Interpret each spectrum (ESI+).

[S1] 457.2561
81.070,1606 = C6H9+
83.086,756 = C6H11+
85.101,572 = C6H13+
93.070,778 = C7H9+
95.085,1964 = C7H11+
97.065,496 = C6H9O+
97.101,643 = C7H13+
105.069,674 = C8H9+
107.085,1080 = C8H11+
109.065,748 = C7H9O+
109.101,1431 = C8H13+
119.085,873 = C9H11+
121.064,478 = C8H9O+
121.101,837
123.116,940 = C9H15+
133.101,651
135.116,486 = C10H15+
145.101,992
147.117,520 = C11H15+
149.096,519 = C10H13O+
157.101,541 = C12H13+
159.117,609 = C12H15+
161.096,490 = C11H13O+
171.117,495 = C13H15+
173.096,483 = C12H13O+
285.241,10000 = C17H33O3+
439.326,796
457.258,3262 = precursor
Assignment: A weak lead: LPG 14:0, C20H41O9P, [M+H]+. Confidence 0.54. Eluted at 578 s.

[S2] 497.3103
81.070,1172 = C6H9+
83.049,1083 = C5H7O+
85.065,524 = C5H9O+
93.070,1229 = C7H9+
95.049,1780 = C6H7O+
95.085,679 = C7H11+
105.070,493 = C8H9+
107.085,1477 = C8H11+
109.065,1066 = C7H9O+
109.101,10000 = C8H13+
119.085,536 = C9H11+
121.101,891
123.116,981 = C9H15+
127.075,764 = C7H11O2+
135.080,886 = C9H11O+
137.059,510 = C8H9O2+
145.101,762
151.111,972 = C10H15O+
153.090,564 = C9H13O2+
155.070,1214 = C8H11O3+
159.117,804 = C12H15+
177.163,611 = C13H21+
183.116,550 = C14H15+
193.158,1215 = C13H21O+
203.106,563 = C13H15O2+
205.122,729 = C13H17O2+
229.122,598 = C15H17O2+
285.184,584
Assignment: Likely formula C27H44O8 ([M+H]+, ion C27H45O8+). Confidence 0.85. Eluted at 578 s.

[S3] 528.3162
79.054,2524 = C6H7+
81.070,3784 = C6H9+
91.054,4216 = C7H7+
93.070,4683 = C7H9+
95.085,4126 = C7H11+
105.070,5049 = C8H9+
107.085,3914 = C8H11+
109.101,2668 = C8H13+
117.069,2793 = C9H9+
119.085,5361 = C9H11+
121.101,4165
131.085,5498 = C10H11+
133.101,4524
135.116,2534 = C10H15+
145.101,5391
147.116,2805 = C11H15+
159.117,4868 = C12H15+
161.132,2473 = C12H17+
169.101,3020 = C13H13+
171.116,2159 = C13H15+
173.132,5234 = C13H17+
183.116,2333 = C14H15+
197.132,2327 = C15H17+
213.163,3279 = C16H21+
215.179,10000 = C16H23+
229.195,3301 = C17H25+
239.179,4700 = C18H23+
257.189,4802 = C18H25O+
Assignment: Ion formula probably C27H46NO9+. Confidence 0.60. Eluted at 578 s.

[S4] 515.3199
81.070,2574 = C6H9+
85.065,1745 = C5H9O+
93.070,2191 = C7H9+
95.049,2724 = C6H7O+
95.086,1973 = C7H11+
105.070,1677 = C8H9+
107.086,3347 = C8H11+
109.065,3061 = C7H9O+
109.101,10000 = C8H13+
119.086,2238 = C9H11+
121.101,1851
123.081,1447 = C8H11O+
133.101,1798
135.081,2323 = C9H11O+
143.086,1311 = C11H11+
145.101,1857
147.117,909 = C11H15+
151.112,1657 = C10H15O+
153.091,885 = C9H13O2+
155.071,1839 = C8H11O3+
157.102,1448 = C12H13+
159.118,2005
171.117,1716 = C13H15+
193.159,1639 = C13H21O+
203.106,1345 = C13H15O2+
229.122,1311 = C15H17O2+
285.186,1554
419.203,5369
Assignment: Ion formula probably C27H47O9+. This ion alone may not settle the call. Confidence 0.65. Eluted at 579 s.

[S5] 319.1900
81.070,1213 = C6H9+
82.078,470
83.049,3333 = C5H7O+
83.085,1150 = C6H11+
84.044,7241
85.065,624 = C5H9O+
86.060,2428
93.070,308
95.085,509 = C7H11+
96.044,311
97.101,543 = C7H13+
107.085,2910 = C8H11+
109.101,492 = C8H13+
112.088,854
114.055,288
115.039,1335 = C5H7O3+
119.085,318
121.101,288
122.109,3645
123.117,10000 = C9H15+
124.075,556
125.096,5820 = C8H13O+
126.091,311
139.111,765 = C9H15O+
140.119,1323
170.117,2725
284.165,847
319.188,443 = precursor
Assignment: Ion formula C19H27O4+; adduct and structure open. This scan alone may not settle the call. Confidence 0.97. Eluted at 581 s.

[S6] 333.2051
81.070,1329 = C6H9+
93.070,1179 = C7H9+
95.085,1660 = C7H11+
105.070,1114 = C8H9+
107.085,1802 = C8H11+
109.065,1060 = C7H9O+
109.101,1400 = C8H13+
119.085,1321 = C9H11+
121.101,1559
125.096,6636 = C8H13O+
133.101,1250
145.101,1071
146.096,2412
147.117,1058 = C11H15+
149.096,2029 = C10H13O+
157.101,1171 = C12H13+
164.107,1710
165.054,1223 = C9H9O3+
171.116,1147 = C13H15+
200.143,6943
218.154,5913
232.169,1561
273.183,1171 = C18H25O2+ (loss of C2H4O2)
287.199,1678 = C19H27O2+ (loss of CH2O2)
288.195,4907
297.183,1368 = C20H25O2+ (loss of 2 H2O)
315.194,3982 = C20H27O3+ (loss of H2O)
333.204,10000 = precursor
Assignment: Ion formula C20H29O4+; adduct and structure open. This scan alone may not settle the call. Confidence 0.97. Eluted at 582 s.

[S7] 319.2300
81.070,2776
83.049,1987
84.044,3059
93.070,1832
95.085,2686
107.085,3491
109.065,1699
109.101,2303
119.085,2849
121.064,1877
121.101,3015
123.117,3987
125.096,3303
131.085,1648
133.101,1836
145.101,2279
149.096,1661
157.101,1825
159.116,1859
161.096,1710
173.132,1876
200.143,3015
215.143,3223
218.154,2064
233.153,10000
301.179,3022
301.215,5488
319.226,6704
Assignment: By mass alone: 119.085 C9H11+, 109.101 C8H13+, 109.065 C7H9O+, 107.085 C8H11+, 95.085 C7H11+, 93.070 C7H9+, 84.044 C4H6NO+, 83.049 C5H7O+, 81.070 C6H9+. Commonly read as 84.044 (glutamate or glutamine fragment), though other structures fit. Eluted at 584 s.

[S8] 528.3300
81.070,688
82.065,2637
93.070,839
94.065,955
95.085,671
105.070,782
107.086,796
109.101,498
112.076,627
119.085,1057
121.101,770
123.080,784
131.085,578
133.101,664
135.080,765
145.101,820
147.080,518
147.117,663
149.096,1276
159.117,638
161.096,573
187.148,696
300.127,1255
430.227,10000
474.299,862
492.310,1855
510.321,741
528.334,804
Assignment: Ion formula C31H46NO6+; adduct and structure open. Some main peaks are unassigned, so the spectrum may be mixed. Eluted at 585 s.

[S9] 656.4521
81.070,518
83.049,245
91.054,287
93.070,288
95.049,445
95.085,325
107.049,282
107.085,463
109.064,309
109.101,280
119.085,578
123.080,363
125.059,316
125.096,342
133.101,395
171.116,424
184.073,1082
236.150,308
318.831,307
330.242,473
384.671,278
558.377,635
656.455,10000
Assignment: Ranked ion formulas (unconfirmed): C39H62NO7+ (score 0.75, explains 91%). Assuming C39H62NO7+: fragments: 558.377 C33H52NO6+, 330.242 C21H32NO2+, 171.116 C13H15+, 125.096 C8H13O+, 125.059 C7H9O2+, 123.080 C8H11O+, 119.085 C9H11+, 109.101 C8H13+, 109.064 C7H9O+, 107.085 C8H11+, 107.049 C7H7O+, 95.085 C7H11+, 95.049 C6H7O+, 93.070 C7H9+, 91.054 C7H7+, 83.049 C5H7O+, 81.070 C6H9+. Eluted at 586 s.

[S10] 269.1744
81.070,1068 = C6H9+
93.070,736 = C7H9+
95.085,1677 = C7H11+
107.085,1342 = C8H11+
109.101,2773 = C8H13+
111.080,727 = C7H11O+
119.085,861 = C9H11+
121.101,1429
123.116,670 = C9H15+
125.096,692 = C8H13O+
133.101,669
135.080,1247 = C9H11O+
135.117,1043 = C10H15+
137.096,1260 = C9H13O+
139.075,1218 = C8H11O2+
149.132,1614 = C11H17+
151.148,1287 = C11H19+
159.117,711 = C12H15+
167.143,779 = C11H19O+
173.132,670 = C13H17+ (loss of C2H8O4)
175.147,760 = C13H19+ (loss of C2H6O4)
191.143,878 = C13H19O+ (loss of C2H6O3)
193.158,934 = C13H21O+ (loss of C2H4O3)
195.138,10000 = C12H19O2+ (loss of C3H6O2)
213.092,603
237.147,601 = C14H21O3+ (loss of CH4O)
251.200,1896
269.171,723
Assignment: Likely formula C15H24O4 ([M+H]+, ion C15H25O4+). Confidence 0.89. Eluted at 587 s.

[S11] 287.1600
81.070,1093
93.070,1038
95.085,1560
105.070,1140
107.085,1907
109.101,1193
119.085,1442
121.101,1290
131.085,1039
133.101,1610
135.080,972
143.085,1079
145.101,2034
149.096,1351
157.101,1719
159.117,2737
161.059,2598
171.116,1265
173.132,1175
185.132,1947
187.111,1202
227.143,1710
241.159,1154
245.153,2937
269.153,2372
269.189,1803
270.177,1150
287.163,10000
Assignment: By mass alone: 173.132 C13H17+, 159.117 C12H15+, 149.096 C10H13O+, 135.080 C9H11O+, 131.085 C10H11+, 119.085 C9H11+, 109.101 C8H13+, 107.085 C8H11+, 105.070 C8H9+, 95.085 C7H11+, 93.070 C7H9+, 81.070 C6H9+. Eluted at 587 s.

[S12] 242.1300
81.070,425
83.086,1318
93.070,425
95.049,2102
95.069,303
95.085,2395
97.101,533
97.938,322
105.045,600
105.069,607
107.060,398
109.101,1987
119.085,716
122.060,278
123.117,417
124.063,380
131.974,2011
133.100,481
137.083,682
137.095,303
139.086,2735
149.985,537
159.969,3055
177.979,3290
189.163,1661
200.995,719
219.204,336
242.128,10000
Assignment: By mass alone: 139.086 C7H11N2O+, 123.117 C9H15+, 122.060 C7H8NO+, 119.085 C9H11+, 109.101 C8H13+, 107.060 C6H7N2+, 105.069 C8H9+, 105.045 C6H5N2+, 97.101 C7H13+, 95.085 C7H11+, 95.049 C6H7O+, 93.070 C7H9+, 83.086 C6H11+, 81.070 C6H9+. Eluted at 588 s.

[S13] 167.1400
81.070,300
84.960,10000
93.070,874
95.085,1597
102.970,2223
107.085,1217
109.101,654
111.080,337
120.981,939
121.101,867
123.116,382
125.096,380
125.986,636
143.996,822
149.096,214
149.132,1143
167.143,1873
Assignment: Ion formula probably C11H19O+. Some main peaks are unassigned, so the spectrum may be mixed. Eluted at 589 s.

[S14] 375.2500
81.070,1316 = C6H9+
85.065,845 = C5H9O+
93.070,1257 = C7H9+
95.049,608 = C6H7O+
95.085,1352 = C7H11+
105.070,857 = C8H9+
107.086,1121 = C8H11+
109.065,700 = C7H9O+
109.101,999 = C8H13+
119.085,1065 = C9H11+
121.101,1141
123.117,581 = C9H15+
133.101,804
135.080,757 = C9H11O+
145.101,1129
147.117,933 = C11H15+
149.096,857 = C10H13O+
157.100,837 = C12H13+
159.117,989 = C12H15+
171.117,624 = C13H15+
173.096,577 = C12H13O+
201.127,579 = C14H17O+
273.182,1370 = C16H26NaO2+
313.213,6352 = C19H30NaO2+ (loss of C2H6O2)
331.223,6261 = C19H32NaO3+ (loss of C2H4O)
343.189,670
357.204,1743
375.252,10000 = precursor
Assignment: Likely formula C21H36O4 ([M+Na]+, ion C21H36NaO4+). This ion alone may not settle the call. Confidence 0.82. Eluted at 589 s.

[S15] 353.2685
81.070,2162 = C6H9+
83.049,2330 = C5H7O+
85.101,6880 = C6H13+
93.070,2998 = C7H9+
95.085,2659 = C7H11+
105.070,2472 = C8H9+
107.085,2573 = C8H11+
109.101,9897 = C8H13+
119.085,2661 = C9H11+
121.101,3467
133.101,2445
137.096,3000 = C9H13O+
145.101,2280
147.117,1917 = C11H15+
159.117,2739 = C12H15+
161.132,2245 = C12H17+
163.111,1967 = C11H15O+
173.132,2656 = C13H17+
175.148,1874 = C13H19+
213.164,1932
231.174,2910
235.169,2290 = C15H23O2+
259.169,5752
277.179,10000
295.189,9746 = C17H27O4+ (loss of C4H10)
317.210,2052
317.247,2080 = C21H33O2+ (loss of 2 H2O)
335.221,4597
Assignment: Likely formula C21H36O4 ([M+H]+, ion C21H37O4+). This scan alone may not settle the call. Confidence 0.91. Eluted at 590 s.

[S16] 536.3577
81.070,236
86.096,479 = C5H12N+
93.070,329
95.085,315
104.107,10000 = C5H14NO+
105.070,274
107.085,424 = C8H11+
109.065,222
109.101,383
119.086,251
121.101,271
132.102,2231 = C6H14NO2+
133.101,291
149.096,251
159.117,229
178.107,637 = C7H16NO4+
536.358,7949 = precursor
Assignment: Ion formula C30H50NO7+; adduct and structure open. This scan alone may not settle the call. Confidence 0.96. Eluted at 592 s.

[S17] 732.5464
97.064,481 = C6H9O+
99.080,712 = C6H11O+
101.096,599 = C6H13O+
105.070,236
115.075,2034 = C6H11O2+
117.091,10000 = C6H13O2+
157.122,254
175.133,3914 = C9H19O3+
184.073,738
233.174,1298 = C12H25O4+
291.216,228
447.347,687
Assignment: Likely PPG (12), CC(O)COC(C)COC(C)COC(C)COC(C)COC(C)COC(C)COC(C)COC(C)COC(C)COC(C)COC(C)CO (C36H74O13, [M+NH4]+). Likely class: Organooxygen compounds. Confidence 0.89. Eluted at 592 s.
Chance of each structure for C36H74O13 [M+NH4]+: PPG (12), CC(O)COC(C)COC(C)COC(C)COC(C)COC(C)COC(C)COC(C)COC(C)COC(C)COC(C)COC(C)CO (0.89); none of these (0.11)

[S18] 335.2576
81.070,4094 = C6H9+
93.070,3185 = C7H9+
95.085,5336 = C7H11+
105.070,3944 = C8H9+
107.085,4905 = C8H11+
109.101,5119 = C8H13+
119.085,4768 = C9H11+
121.101,4109
133.101,3612
145.101,5302
147.117,3377 = C11H15+
157.101,3548 = C12H13+
159.117,6174 = C12H15+
171.116,2894 = C13H15+
173.132,4576 = C13H17+
185.132,3142
187.148,3142 = C14H19+
199.148,3560
213.163,2770
215.179,6827 = C16H23+
257.189,8743 = C18H25O+ (loss of C3H10O2)
271.205,2953 = C19H27O+ (loss of C2H8O2)
275.200,3597 = C18H27O2+ (loss of C3H8O)
287.236,3606 = C20H31O+ (loss of CH4O2)
299.200,7315
299.236,2709 = C21H31O+ (loss of 2 H2O)
317.210,10000
317.247,3110 = C21H33O2+ (loss of H2O)
Assignment: Ion formula C21H35O3+; adduct and structure open. Confidence 1.00. Eluted at 592 s.

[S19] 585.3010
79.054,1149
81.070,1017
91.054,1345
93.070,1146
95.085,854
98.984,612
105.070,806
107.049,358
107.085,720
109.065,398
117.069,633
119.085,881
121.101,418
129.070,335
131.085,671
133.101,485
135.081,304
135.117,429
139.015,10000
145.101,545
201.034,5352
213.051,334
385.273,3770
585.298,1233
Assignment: By mass alone: 131.085 C10H11+, 119.085 C9H11+, 117.069 C9H9+, 107.085 C8H11+, 105.070 C8H9+, 95.085 C7H11+, 93.070 C7H9+, 91.054 C7H7+, 81.070 C6H9+, 79.054 C6H7+. Eluted at 596 s.
